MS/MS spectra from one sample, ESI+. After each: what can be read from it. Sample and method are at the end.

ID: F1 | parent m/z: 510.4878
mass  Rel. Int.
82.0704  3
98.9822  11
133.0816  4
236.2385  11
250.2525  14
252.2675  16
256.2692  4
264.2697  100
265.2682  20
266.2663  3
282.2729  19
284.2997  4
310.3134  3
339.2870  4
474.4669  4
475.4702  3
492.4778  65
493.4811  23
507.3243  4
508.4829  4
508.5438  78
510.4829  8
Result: Composition C32H64NO3+; not identified further. This scan alone may not settle the call. Eluted at 9.3 min.

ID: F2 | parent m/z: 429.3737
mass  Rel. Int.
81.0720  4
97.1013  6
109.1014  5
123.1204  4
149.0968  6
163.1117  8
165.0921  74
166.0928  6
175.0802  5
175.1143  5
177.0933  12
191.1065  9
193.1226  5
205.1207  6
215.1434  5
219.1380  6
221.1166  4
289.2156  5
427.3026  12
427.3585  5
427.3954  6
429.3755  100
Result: Fragments with one fitting formula: 163.1117 C11H15O+, 109.1014 C8H13+, 97.1013 C7H13+. Eluted at 9.3 min.

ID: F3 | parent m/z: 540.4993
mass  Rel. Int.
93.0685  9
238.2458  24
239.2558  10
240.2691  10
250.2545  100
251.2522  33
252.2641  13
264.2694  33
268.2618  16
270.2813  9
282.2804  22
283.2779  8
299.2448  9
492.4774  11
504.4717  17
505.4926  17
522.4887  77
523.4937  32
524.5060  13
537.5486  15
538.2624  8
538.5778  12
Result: Composition C33H66NO4+; not identified further. This scan alone may not settle the call. Eluted at 9.2 min.

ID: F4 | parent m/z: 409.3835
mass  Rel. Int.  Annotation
81.0697  5  C6H9+
98.9822  7
109.1000  10  C8H13+
123.1165  9  C9H15+
133.1010  6  C10H13+
135.1164  11  C10H15+
137.1333  7
149.1317  8  C11H17+
151.1487  6  C11H19+
159.1177  6
161.1318  5  C12H17+
177.1648  6
187.1481  6  C14H19+
203.1784  8  C15H23+
213.1630  8  C16H21+
217.1971  7
229.1953  6  C17H25+
231.2136  5
257.2239  8
271.2430  6
353.3194  6  C26H41+ loss of C4H8
409.3841  100  C30H49+ (precursor)
Result: Tentative composition C30H49+. Eluted at 9.2 min.

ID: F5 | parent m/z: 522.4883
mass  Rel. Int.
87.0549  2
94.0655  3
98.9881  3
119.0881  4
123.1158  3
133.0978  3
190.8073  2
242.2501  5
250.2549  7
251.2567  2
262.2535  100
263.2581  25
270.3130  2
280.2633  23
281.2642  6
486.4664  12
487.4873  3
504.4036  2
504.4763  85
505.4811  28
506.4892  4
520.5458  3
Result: Composition C33H64NO3+; not identified further. Eluted at 9.2 min.

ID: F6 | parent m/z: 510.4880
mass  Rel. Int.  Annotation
95.0855  2
98.9832  6
141.1629  2
224.2363  8  C15H30N+
236.2385  54
237.2419  11
250.2512  3
252.2709  6
253.2650  3
254.2469  12  C16H32NO+
264.2682  66  C18H34N+
265.2709  14
282.2816  8
283.2820  5
462.4590  3
474.4706  10
475.4735  5
492.4776  100  C32H62NO2+ loss of H2O
493.4805  34
494.4836  8
508.5450  39
510.4858  2  C32H64NO3+ (precursor)
Result: A weak lead: Cer 32:1;O2, C32H63NO3, [M+H]+. Eluted at 9.3 min.

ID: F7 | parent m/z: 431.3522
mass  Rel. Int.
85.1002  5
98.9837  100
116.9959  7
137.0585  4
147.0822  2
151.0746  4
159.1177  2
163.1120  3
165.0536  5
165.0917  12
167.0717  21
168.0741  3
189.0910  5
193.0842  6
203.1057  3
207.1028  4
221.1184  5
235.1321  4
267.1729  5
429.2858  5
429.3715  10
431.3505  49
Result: Tentative composition C28H47O3+. This scan alone may not settle the call. Much of the strong signal is not assigned to this ion. Eluted at 9.2 min.

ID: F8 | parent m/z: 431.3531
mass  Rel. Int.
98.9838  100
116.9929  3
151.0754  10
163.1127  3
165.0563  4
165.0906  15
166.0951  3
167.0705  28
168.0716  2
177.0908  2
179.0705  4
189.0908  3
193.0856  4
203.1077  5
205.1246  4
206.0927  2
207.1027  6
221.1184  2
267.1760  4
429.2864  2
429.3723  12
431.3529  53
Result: Tentative composition C28H47O3+. This scan alone may not settle the call. Much of the strong signal is not assigned to this ion. Eluted at 9.2 min.

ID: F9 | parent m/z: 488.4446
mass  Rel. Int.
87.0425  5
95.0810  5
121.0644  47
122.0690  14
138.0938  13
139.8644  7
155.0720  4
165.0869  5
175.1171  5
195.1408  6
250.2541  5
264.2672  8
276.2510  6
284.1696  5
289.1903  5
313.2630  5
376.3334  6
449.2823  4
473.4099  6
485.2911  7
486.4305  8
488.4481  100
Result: Fragments with one fitting formula: 121.0644 C8H9O+. Eluted at 9.3 min.

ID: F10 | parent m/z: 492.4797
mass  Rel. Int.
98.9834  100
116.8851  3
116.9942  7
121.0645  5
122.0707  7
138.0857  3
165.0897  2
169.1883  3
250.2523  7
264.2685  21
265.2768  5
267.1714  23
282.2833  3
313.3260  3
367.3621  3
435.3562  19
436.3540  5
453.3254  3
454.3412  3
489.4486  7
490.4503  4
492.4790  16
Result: Composition C32H62NO2+; not identified further. Much of the strong signal is not assigned to this ion. Eluted at 9.3 min.

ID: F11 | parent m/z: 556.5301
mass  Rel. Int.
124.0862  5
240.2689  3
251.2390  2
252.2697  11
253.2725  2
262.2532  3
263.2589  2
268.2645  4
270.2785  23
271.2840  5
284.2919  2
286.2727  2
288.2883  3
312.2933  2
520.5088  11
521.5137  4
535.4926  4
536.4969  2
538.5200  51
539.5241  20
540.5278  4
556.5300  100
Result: Composition C34H70NO4+; not identified further. Eluted at 9.3 min.

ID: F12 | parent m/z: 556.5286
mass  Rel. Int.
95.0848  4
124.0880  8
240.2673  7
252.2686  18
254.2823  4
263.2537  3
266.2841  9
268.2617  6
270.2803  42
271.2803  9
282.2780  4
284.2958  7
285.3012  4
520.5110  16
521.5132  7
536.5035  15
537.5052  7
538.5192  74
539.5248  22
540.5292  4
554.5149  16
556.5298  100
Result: C34H70NO4+; most likely C34H69NO4 as [M+H]+. No structure assigned. Eluted at 9.3 min.

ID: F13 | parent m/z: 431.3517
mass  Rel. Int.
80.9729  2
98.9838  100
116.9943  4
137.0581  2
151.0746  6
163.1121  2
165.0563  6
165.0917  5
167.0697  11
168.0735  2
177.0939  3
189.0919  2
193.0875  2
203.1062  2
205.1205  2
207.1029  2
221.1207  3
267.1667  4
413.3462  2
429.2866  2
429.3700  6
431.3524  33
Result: Tentative composition C28H47O3+. This scan alone may not settle the call. Much of the strong signal is not assigned to this ion. Eluted at 9.2 min.

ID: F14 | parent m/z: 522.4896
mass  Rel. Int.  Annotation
94.0633  4
95.0826  3
107.9654  3
119.0834  3
150.0661  3
209.9633  3
242.2456  6
250.2539  18
254.0919  3
262.2530  100  C18H32N+
263.2560  18
264.2679  9  C18H34N+
280.2212  3
280.2644  17
281.2703  4
486.4694  8
487.4639  3
504.4764  98  C33H62NO2+ loss of H2O
505.4809  25
506.4867  15
520.4705  3
522.4962  7
Result: A weak lead: Cer 33:2;O2, C33H63NO3, [M+H]+. Eluted at 9.2 min.

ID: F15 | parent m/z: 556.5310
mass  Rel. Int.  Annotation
124.0865  20
240.2666  3
250.2521  3  C17H32N+
252.2685  13  C17H34N+
253.2709  4
262.2528  15  C18H32N+
263.2558  19
264.2671  4  C18H34N+
270.2791  28  C17H36NO+
271.2815  6
280.2624  3  C18H34NO+
281.2657  4
288.2910  5
517.4788  6
518.4874  4
520.5101  15
535.4915  30
536.4973  13
538.5193  46  C34H68NO3+ loss of H2O
539.5265  13
554.4260  4
556.5298  100  C34H70NO4+ (precursor)
Result: A weak lead: Cer 34:0;O3, C34H69NO4, [M+H]+. This scan alone may not settle the call. Eluted at 9.3 min.

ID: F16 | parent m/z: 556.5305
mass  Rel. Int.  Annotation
95.0843  2
124.0865  5
240.2692  3
252.2688  12  C17H34N+
253.2713  3
262.2484  4
263.2559  4
268.2629  5  C17H34NO+
270.2789  26  C17H36NO+
271.2814  6
284.2923  2
288.2889  4  C17H38NO2+
312.2906  3
517.4846  2
520.5116  9
521.5120  6
535.4913  10
536.4960  4
538.5192  47  C34H68NO3+ loss of H2O
539.5234  18
540.5282  3
556.5312  100  C34H70NO4+ (precursor)
Result: A weak lead: Cer 34:0;O3, C34H69NO4, [M+H]+. This scan alone may not settle the call. Eluted at 9.3 min.

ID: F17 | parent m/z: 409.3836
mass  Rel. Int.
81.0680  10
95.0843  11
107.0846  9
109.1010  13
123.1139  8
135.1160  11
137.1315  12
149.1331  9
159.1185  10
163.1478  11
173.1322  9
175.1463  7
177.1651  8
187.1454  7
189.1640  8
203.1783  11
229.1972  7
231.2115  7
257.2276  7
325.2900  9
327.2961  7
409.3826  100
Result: Tentative composition C30H49+. Eluted at 9.2 min.

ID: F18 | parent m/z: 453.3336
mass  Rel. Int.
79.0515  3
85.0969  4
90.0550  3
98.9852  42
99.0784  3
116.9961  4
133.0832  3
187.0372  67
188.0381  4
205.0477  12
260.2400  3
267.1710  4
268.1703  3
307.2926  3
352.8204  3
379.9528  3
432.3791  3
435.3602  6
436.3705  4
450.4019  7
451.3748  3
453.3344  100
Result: Tentative composition C23H50O6P+. This scan alone may not settle the call. Eluted at 9.2 min.

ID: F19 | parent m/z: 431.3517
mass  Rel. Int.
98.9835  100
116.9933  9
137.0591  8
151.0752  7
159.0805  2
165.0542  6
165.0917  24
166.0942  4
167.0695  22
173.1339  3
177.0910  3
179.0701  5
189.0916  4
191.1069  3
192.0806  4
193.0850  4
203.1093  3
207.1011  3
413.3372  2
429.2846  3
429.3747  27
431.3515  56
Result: Tentative composition C28H47O3+. This scan alone may not settle the call. Much of the strong signal is not assigned to this ion. Eluted at 9.2 min.

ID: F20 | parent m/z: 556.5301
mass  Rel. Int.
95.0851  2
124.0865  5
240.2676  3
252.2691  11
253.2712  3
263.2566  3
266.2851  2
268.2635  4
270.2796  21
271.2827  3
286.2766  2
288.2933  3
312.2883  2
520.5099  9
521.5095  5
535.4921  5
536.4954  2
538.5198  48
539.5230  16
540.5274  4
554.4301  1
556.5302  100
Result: C34H70NO4+; most likely C34H69NO4 as [M+H]+. No structure assigned. Eluted at 9.3 min.

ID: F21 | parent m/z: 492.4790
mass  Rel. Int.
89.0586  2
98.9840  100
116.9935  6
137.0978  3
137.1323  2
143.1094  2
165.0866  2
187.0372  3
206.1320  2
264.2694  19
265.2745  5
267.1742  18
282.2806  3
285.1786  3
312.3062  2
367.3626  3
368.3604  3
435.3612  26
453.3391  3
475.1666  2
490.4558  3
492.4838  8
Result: Composition C32H62NO2+; not identified further. Much of the strong signal is not assigned to this ion. Eluted at 9.2 min.

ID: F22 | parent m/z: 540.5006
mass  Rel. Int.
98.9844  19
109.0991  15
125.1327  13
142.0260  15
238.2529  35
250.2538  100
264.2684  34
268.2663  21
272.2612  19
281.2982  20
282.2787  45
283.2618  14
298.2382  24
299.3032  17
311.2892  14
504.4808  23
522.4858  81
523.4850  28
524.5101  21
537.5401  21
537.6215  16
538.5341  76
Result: Composition C33H66NO4+; not identified further. This scan alone may not settle the call. Eluted at 9.3 min.

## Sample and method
Organism or sample type: Homo sapiens
Instrument: maXis
Study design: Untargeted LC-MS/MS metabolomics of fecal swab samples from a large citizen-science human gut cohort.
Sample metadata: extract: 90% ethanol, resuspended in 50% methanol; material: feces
Title: AmericanGut3K dataset
Keywords: Fecal
Repository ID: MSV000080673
